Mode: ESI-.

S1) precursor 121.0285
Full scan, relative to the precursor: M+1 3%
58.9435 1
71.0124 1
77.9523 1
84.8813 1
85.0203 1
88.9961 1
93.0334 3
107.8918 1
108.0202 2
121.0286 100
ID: Neutral losses: CO to 93.0334. Fragments with one fitting formula: 108.0202 C4H2N3O-. Retention 0.1 min.

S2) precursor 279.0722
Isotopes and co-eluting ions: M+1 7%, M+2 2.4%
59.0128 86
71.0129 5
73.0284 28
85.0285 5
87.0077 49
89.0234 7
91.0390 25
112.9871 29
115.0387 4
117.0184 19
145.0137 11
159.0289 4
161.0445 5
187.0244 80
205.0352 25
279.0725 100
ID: The ion is C10H15O9-. Retention 6.6 min.

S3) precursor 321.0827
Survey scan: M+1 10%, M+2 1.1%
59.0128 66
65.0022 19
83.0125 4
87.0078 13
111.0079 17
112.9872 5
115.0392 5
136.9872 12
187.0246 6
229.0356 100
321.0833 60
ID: The ion is C12H17O10-. This ion alone may not settle the call. Retention 6.7 min.

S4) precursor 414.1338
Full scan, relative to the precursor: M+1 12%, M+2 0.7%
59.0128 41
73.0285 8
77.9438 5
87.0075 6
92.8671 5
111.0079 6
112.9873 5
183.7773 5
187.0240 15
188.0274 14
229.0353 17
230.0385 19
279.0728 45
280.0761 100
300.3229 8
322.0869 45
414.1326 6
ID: The ion is C15H25O13-. What was isolated is the M+1 isotope of that ion. Retention 6.7 min.

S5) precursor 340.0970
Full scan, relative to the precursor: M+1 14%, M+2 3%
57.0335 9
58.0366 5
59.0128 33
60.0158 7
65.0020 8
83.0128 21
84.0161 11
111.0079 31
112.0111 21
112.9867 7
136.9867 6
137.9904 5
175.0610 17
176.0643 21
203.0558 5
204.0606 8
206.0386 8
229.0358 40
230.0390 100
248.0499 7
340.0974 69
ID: The ion is C12H19O11-. What was isolated is the M+1 isotope of that ion. Retention 6.8 min.

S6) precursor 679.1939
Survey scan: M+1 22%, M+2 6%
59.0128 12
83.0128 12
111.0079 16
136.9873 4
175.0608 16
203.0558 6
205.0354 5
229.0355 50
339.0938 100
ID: Best ion formula, uncertain: C24H39O22-. This ion alone may not settle the call. Retention 7.1 min.
Assigned peaks: m/z 339.0938 C12H19O11-; m/z 229.0355 C9H9O7-; m/z 205.0354 C7H9O7-; m/z 203.0558 C8H11O6-; m/z 175.0608 C7H11O5-

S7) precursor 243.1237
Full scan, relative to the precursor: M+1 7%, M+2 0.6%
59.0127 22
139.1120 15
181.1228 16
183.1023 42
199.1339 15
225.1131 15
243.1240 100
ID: Neutral losses: H2O to 225.1131, CO2 to 199.1339, C2H4O2 to 183.1023. Retention 7.6 min.

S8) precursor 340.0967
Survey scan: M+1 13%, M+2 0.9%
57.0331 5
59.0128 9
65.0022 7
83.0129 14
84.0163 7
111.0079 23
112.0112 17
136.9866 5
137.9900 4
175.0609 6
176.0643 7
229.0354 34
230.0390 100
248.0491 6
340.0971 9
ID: The ion is C12H19O11-. What was isolated is the M+1 isotope of that ion. Retention 8.0 min.

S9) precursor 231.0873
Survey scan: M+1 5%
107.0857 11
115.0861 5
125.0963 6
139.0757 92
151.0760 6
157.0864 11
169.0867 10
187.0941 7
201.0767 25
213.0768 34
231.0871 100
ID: Neutral losses: H2O to 213.0768, CH2O to 201.0767, C2H2O3 to 157.0864. Retention 11.1 min.

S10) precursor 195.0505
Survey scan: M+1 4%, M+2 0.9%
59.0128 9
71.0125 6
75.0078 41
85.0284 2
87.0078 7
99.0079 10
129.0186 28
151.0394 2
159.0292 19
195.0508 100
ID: Best ion formula, uncertain: C6H11O7-. This ion alone may not settle the call. Retention 11.3 min.

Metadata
Species: Homo sapiens
Mass spectrometer: Thermo Q Exactive HF hybrid Orbitrap
Time: infancy
Material: feces
Clinical group: not peanut allergic (tolerant)
Sample: allergic infant: Tolerant infant; chromatography: HILIC; SeQuant ZIC-pHILIC (150 x 2.1 mm,5um)
Data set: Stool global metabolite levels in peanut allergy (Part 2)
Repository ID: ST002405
